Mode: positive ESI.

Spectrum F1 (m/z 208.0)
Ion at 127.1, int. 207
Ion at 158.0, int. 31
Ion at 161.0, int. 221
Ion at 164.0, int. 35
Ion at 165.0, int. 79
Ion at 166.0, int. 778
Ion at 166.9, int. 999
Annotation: Likely inorganic or metal-containing ion. A better scan would help confirm this. RT = 21.5 min

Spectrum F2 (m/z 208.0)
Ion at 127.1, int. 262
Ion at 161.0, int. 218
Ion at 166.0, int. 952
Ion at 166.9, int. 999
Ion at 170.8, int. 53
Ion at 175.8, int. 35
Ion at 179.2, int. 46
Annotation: Likely inorganic or metal-containing ion. A better scan would help confirm this. RT = 21.4 min

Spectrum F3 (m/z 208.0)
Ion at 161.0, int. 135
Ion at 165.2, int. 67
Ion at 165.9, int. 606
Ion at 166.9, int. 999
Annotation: Likely inorganic or metal-containing ion. A better scan would help confirm this. RT = 21.4 min

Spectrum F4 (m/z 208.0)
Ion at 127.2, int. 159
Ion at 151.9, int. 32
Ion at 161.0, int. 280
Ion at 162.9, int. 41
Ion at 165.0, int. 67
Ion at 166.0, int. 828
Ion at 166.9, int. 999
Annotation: Likely inorganic or metal-containing ion. A better scan would help confirm this. RT = 21.4 min

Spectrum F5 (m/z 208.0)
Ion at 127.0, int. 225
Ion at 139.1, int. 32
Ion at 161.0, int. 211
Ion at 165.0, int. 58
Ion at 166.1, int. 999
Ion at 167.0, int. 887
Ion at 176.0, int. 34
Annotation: Likely inorganic or metal-containing ion. A better scan would help confirm this. RT = 21.5 min

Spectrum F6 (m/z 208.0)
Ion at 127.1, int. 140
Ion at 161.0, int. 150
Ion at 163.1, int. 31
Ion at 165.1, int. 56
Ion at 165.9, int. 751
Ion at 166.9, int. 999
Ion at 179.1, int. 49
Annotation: Likely inorganic or metal-containing ion. A better scan would help confirm this. RT = 21.4 min

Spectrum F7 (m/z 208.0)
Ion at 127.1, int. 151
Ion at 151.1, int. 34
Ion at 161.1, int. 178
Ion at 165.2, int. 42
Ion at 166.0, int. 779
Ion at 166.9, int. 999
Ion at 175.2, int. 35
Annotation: Likely inorganic or metal-containing ion. A better scan would help confirm this. RT = 21.5 min

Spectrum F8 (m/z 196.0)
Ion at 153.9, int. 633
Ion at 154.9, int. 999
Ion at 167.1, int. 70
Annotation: Likely inorganic or metal-containing ion. A better scan would help confirm this. RT = 21.4 min

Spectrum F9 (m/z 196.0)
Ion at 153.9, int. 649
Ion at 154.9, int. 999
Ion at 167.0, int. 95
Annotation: Likely inorganic or metal-containing ion. A better scan would help confirm this. RT = 21.4 min

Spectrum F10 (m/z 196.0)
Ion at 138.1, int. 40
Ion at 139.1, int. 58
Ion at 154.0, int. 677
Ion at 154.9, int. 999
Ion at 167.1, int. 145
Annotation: Likely inorganic or metal-containing ion. A better scan would help confirm this. RT = 21.5 min

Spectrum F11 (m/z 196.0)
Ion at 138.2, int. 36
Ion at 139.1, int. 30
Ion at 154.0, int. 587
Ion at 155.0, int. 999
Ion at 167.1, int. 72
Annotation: Likely inorganic or metal-containing ion. A better scan would help confirm this. RT = 21.5 min

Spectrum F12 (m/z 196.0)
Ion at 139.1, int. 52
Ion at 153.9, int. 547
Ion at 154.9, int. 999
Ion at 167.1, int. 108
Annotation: Likely inorganic or metal-containing ion. A better scan would help confirm this. RT = 21.4 min

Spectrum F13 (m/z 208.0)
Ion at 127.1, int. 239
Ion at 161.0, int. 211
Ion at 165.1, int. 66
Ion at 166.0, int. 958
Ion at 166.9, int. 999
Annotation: Likely inorganic or metal-containing ion. A better scan would help confirm this. RT = 21.5 min

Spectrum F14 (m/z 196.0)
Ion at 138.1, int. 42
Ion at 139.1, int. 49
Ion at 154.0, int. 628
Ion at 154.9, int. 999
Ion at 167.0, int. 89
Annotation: Likely inorganic or metal-containing ion. A better scan would help confirm this. RT = 21.4 min

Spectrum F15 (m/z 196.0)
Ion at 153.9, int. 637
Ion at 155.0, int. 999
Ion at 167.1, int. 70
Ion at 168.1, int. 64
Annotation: Likely inorganic or metal-containing ion. A better scan would help confirm this. RT = 21.6 min

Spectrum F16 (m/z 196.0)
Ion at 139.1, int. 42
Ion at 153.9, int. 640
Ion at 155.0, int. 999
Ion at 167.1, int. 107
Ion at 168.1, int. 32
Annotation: Likely inorganic or metal-containing ion. A better scan would help confirm this. RT = 21.5 min

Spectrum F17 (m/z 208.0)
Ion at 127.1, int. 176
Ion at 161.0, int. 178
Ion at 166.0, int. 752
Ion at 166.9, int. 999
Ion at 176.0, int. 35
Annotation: Likely inorganic or metal-containing ion. A better scan would help confirm this. RT = 21.4 min

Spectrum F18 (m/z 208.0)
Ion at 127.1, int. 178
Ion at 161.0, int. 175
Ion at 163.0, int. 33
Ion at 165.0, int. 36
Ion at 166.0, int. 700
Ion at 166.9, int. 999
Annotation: Likely inorganic or metal-containing ion. RT = 21.5 min

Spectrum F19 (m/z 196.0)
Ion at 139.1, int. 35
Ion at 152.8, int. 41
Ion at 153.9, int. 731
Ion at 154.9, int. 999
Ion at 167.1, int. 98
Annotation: Likely inorganic or metal-containing ion. RT = 21.4 min

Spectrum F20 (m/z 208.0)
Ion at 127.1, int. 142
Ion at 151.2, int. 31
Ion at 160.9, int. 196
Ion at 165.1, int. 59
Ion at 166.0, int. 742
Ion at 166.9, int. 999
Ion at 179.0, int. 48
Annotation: Likely inorganic or metal-containing ion. A better scan would help confirm this. RT = 21.5 min

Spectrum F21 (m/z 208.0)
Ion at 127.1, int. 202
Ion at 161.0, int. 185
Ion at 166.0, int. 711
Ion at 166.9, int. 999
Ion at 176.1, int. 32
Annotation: Likely inorganic or metal-containing ion. A better scan would help confirm this. RT = 21.6 min

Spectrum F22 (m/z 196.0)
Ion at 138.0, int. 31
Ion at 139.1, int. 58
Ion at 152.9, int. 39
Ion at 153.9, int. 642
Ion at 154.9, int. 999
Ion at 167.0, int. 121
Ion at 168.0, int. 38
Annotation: Likely inorganic or metal-containing ion. A better scan would help confirm this. RT = 21.5 min

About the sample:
Sample origin: Thalassiosira pseudonana
Mass spectrometer: Thermo Scientific LTQ FT Ultra
Method: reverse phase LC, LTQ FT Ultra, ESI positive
Extract: 90:10 water:acetonitrile
Data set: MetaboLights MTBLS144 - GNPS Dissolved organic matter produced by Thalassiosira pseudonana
Keywords: Thalassiosira pseudonana
Repository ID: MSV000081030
